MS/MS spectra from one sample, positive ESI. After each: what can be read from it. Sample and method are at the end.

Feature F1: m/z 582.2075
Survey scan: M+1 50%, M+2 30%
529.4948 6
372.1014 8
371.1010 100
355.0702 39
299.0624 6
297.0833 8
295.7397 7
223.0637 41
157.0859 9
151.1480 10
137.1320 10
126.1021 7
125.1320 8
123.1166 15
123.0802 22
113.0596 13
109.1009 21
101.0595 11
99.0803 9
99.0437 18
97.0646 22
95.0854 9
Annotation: Small ions: 157.0859 C8H13O3+, 151.1480 C11H19+, 137.1320 C10H17+, 126.1021 C6H12N3+, 125.1320 C9H17+, 123.1166 C9H15+, 123.0802 C8H11O+, 113.0596 C6H9O2+, 109.1009 C8H13+, 101.0595 C5H9O2+, 99.0803 C6H11O+, 99.0437 C5H7O2+, 97.0646 C6H9O+, 95.0854 C7H11+. It comes off at 15.8 min. Collision energy 20.

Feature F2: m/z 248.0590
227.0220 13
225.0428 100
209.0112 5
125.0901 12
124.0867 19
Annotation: Reads as siloxane background ion. Confidence 0.95. It comes off at 15.8 min. Collision energy 20.

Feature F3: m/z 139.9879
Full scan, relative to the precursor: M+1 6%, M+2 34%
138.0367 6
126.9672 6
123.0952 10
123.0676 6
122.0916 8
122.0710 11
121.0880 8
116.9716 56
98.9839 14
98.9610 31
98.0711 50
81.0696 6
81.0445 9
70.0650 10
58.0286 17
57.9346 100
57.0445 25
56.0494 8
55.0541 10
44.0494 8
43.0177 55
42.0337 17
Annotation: Reads as inorganic or metal-containing ion. A better scan would help confirm this. Confidence 0.78. It comes off at 15.8 min. Collision energy 35.

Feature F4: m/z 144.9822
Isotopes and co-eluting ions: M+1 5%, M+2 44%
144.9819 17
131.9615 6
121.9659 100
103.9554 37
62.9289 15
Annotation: Reads as inorganic or metal-containing ion. Confidence 0.80. It comes off at 15.8 min. Collision energy 20.

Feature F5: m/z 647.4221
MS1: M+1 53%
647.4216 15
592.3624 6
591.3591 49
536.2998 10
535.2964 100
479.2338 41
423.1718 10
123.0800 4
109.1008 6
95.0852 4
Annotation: Mass differences fit C4H8 to 591.3591. Small ions: 109.1008 C8H13+. Tentative formulas, best first: C41H60O4P+ 0.38. It comes off at 15.8 min. Collision energy 35.

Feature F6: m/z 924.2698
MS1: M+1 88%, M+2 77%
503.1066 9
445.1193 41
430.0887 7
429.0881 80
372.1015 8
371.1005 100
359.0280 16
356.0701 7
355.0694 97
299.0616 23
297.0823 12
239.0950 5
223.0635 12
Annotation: Reads as siloxane background ion. Confidence 0.95. It comes off at 15.9 min. Collision energy 20.

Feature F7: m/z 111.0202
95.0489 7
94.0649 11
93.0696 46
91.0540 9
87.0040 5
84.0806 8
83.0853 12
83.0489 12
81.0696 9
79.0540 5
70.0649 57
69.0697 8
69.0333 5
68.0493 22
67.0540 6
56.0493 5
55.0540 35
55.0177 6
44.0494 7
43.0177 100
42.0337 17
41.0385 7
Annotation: Small ions: 55.0177 C3H3O+, 43.0177 C2H3O+. It comes off at 15.9 min. Collision energy 20.

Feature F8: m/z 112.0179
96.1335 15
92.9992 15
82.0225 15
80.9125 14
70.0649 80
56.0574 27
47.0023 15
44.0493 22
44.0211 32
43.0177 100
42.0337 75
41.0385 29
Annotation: Unknown. It comes off at 15.9 min. Collision energy 35.

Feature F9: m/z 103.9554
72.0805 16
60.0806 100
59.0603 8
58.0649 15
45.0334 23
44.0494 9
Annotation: No confident match or formula. It comes off at 15.9 min. Collision energy 20.

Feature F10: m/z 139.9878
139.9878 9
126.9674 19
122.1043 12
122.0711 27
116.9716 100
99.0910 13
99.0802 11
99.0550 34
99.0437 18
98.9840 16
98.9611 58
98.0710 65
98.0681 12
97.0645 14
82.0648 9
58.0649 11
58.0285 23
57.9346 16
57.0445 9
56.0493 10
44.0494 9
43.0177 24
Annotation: Reads as inorganic or metal-containing ion. A better scan would help confirm this. Confidence 0.78. It comes off at 15.9 min. Collision energy 20.

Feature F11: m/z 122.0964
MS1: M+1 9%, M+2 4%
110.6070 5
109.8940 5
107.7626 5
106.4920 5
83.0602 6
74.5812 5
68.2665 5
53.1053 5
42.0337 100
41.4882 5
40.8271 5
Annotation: Ion C8H12N+, likely [M+H]+ of C8H11N; structure open. Confidence 0.74. It comes off at 15.9 min. Collision energy 20.
Fragment ions: 42.0337 = C2H4N+ loss of C6H8
Structure candidates for C8H11N [M+H]+, most likely first: 0.17 3,5-Xylidine, Cc1cc(C)cc(N)c1; 0.83 other

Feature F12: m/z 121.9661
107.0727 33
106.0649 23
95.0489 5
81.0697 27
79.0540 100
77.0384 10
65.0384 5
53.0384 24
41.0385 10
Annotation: Unassigned. The spectrum may be mixed. It comes off at 16.0 min. Collision energy 45.

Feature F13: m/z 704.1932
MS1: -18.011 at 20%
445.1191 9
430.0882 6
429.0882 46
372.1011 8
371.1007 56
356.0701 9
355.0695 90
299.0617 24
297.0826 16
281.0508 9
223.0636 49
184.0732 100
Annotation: Reads as siloxane background ion. Confidence 0.95. It comes off at 16.0 min. Collision energy 20.

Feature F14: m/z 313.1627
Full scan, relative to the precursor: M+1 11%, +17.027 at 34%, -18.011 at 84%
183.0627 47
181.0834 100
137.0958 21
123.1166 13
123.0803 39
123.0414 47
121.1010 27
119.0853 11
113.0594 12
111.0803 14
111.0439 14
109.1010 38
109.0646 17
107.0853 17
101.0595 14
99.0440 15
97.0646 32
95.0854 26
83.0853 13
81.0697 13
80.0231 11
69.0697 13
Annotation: Ion C14H26NaO6+, likely [M+Na]+ of C14H26O6; structure open. Confidence 0.76. It comes off at 16.0 min. Collision energy 35.
Fragment ions: 183.0627 = C7H12NaO4+; 181.0834 = C8H14NaO3+; 137.0958 = C9H13O+; 123.1166 = C9H15+; 123.0803 = C8H11O+; 123.0414 = C5H8NaO2+; 121.1010 = C9H13+; 119.0853 = C9H11+; 113.0594 = C6H9O2+; 111.0803 = C7H11O+; 111.0439 = C6H7O2+; 109.1010 = C8H13+; 109.0646 = C7H9O+; 107.0853 = C8H11+; 101.0595 = C5H9O2+; 99.0440 = C5H7O2+; 97.0646 = C6H9O+; 95.0854 = C7H11+; 83.0853 = C6H11+; 81.0697 = C6H9+; 69.0697 = C5H9+

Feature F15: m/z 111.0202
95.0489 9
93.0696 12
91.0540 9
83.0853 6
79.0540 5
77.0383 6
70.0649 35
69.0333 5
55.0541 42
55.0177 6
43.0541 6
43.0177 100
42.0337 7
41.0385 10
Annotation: Small ions: 55.0177 C3H3O+, 43.0541 C3H7+, 43.0177 C2H3O+. It comes off at 16.1 min. Collision energy 35.

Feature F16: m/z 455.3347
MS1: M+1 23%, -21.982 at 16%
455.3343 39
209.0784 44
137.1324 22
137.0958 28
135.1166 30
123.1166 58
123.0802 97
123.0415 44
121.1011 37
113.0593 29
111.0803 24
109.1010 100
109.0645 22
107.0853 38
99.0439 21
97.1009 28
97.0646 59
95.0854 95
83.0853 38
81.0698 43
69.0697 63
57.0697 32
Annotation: Ion C24H48NaO6+, likely [M+Na]+ of C24H48O6; structure open. This spectrum alone may not be enough to confirm it. Confidence 0.70. It comes off at 16.1 min. Collision energy 45.
Fragment ions: 455.3343 = precursor; 137.1324 = C10H17+; 137.0958 = C9H13O+; 135.1166 = C10H15+; 123.1166 = C9H15+; 123.0802 = C8H11O+; 123.0415 = C5H8NaO2+; 121.1011 = C9H13+; 113.0593 = C6H9O2+; 111.0803 = C7H11O+; 109.1010 = C8H13+; 109.0645 = C7H9O+; 107.0853 = C8H11+; 99.0439 = C5H7O2+; 97.1009 = C7H13+; 97.0646 = C6H9O+; 95.0854 = C7H11+; 83.0853 = C6H11+; 81.0698 = C6H9+; 69.0697 = C5H9+; 57.0697 = C4H9+

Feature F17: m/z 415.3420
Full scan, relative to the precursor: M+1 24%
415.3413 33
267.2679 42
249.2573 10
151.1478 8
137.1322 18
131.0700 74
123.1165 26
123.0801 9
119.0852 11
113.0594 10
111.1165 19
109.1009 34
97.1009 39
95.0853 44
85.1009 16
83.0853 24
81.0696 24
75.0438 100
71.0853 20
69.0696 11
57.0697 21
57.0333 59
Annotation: Ion C24H47O5+, likely [M+H]+ of C24H46O5; structure open. Confidence 0.79. It comes off at 16.1 min. Collision energy 20.
Fragment ions: 415.3413 = precursor; 267.2679 = C18H35O+; 249.2573 = C18H33+; 151.1478 = C11H19+; 137.1322 = C10H17+; 131.0700 = C6H11O3+; 123.1165 = C9H15+; 123.0801 = C8H11O+; 119.0852 = C9H11+; 113.0594 = C6H9O2+; 111.1165 = C8H15+; 109.1009 = C8H13+; 97.1009 = C7H13+; 95.0853 = C7H11+; 85.1009 = C6H13+; 83.0853 = C6H11+; 81.0696 = C6H9+; 75.0438 = C3H7O2+; 71.0853 = C5H11+; 69.0696 = C5H9+; 57.0697 = C4H9+; 57.0333 = C3H5O+
Structure candidates for C24H48O6 [M+H-H2O]+, most likely first: 0.11 3-(2,3-Dihydroxypropoxy)-2-hydroxypropyl stearate, CCCCCCCCCCCCCCCCCC(=O)OCC(O)COCC(O)CO; 0.03 [2-(2,3-dihydroxypropoxy)-3-hydroxypropyl] octadecanoate, CCCCCCCCCCCCCCCCCC(=O)OCC(CO)OCC(O)CO; 0.86 other

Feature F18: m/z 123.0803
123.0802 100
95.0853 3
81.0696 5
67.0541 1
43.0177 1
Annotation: Ion C8H11O+, likely [M+H]+ of C8H10O; structure open. Confidence 0.82. The spectrum may be mixed. It comes off at 16.1 min. Collision energy 20.
Fragment ions: 123.0802 = precursor; 95.0853 = C7H11+ loss of CO; 81.0696 = C6H9+ loss of C2H2O; 67.0541 = C5H7+ loss of C3H4O; 43.0177 = C2H3O+ loss of C6H8
Structure candidates for C8H10O [M+H]+, most likely first: 0.05 2-Methylbenzyl alcohol, Cc1ccccc1CO; 0.04 3-methylbenzyl alcohol, Cc1cccc(CO)c1; 0.04 2-Phenylethanol, OCCc1ccccc1; 0.03 1-Phenylethanol, CC(O)c1ccccc1; 0.84 other

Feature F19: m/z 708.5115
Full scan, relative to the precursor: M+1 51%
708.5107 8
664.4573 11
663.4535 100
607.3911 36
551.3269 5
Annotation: Mass differences fit C2H7N to 663.4535. Tentative formulas, best first: C44H71NO4P+ 0.29. It comes off at 16.1 min. Collision energy 20.

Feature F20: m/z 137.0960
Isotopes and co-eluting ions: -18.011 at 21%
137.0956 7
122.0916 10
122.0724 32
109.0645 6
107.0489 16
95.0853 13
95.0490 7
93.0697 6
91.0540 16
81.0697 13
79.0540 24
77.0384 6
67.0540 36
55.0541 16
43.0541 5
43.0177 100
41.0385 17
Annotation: Ion C9H13O+, likely [M+H]+ of C9H12O; structure open. Confidence 0.71. It comes off at 16.1 min. Collision energy 45.
Fragment ions: 137.0956 = precursor; 122.0724 = C8H10O+•; 109.0645 = C7H9O+ loss of C2H4; 107.0489 = C7H7O+ loss of C2H6; 95.0853 = C7H11+ loss of C2H2O; 95.0490 = C6H7O+ loss of C3H6; 93.0697 = C7H9+ loss of C2H4O; 91.0540 = C7H7+ loss of C2H6O; 81.0697 = C6H9+ loss of C3H4O; 79.0540 = C6H7+ loss of C3H6O; 77.0384 = C6H5+ loss of C3H8O; 67.0540 = C5H7+ loss of C4H6O; 55.0541 = C4H7+ loss of C5H6O; 43.0541 = C3H7+ loss of C6H6O; 43.0177 = C2H3O+ loss of C7H10; 41.0385 = C3H5+ loss of C6H8O

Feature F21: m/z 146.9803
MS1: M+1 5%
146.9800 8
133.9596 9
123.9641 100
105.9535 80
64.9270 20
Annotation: Reads as inorganic or metal-containing ion. Confidence 0.80. It comes off at 16.1 min. Collision energy 20.

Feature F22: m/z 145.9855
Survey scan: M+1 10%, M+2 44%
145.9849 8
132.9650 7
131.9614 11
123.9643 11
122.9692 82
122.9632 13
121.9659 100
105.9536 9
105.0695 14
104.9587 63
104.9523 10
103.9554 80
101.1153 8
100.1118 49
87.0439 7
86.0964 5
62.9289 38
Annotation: Reads as inorganic or metal-containing ion. Confidence 0.80. It comes off at 16.1 min. Collision energy 20.

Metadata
Organism: Homo sapiens
Instrument: Thermo Orbitrap Fusion Lumos Tribrid
Study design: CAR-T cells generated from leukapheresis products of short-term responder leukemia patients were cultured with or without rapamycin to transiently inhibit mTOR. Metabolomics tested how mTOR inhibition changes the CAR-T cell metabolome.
Material: CAR-T cells
Health: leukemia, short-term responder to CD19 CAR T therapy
Method: reversed-phase positive mode
Treatment: untreated control
Project: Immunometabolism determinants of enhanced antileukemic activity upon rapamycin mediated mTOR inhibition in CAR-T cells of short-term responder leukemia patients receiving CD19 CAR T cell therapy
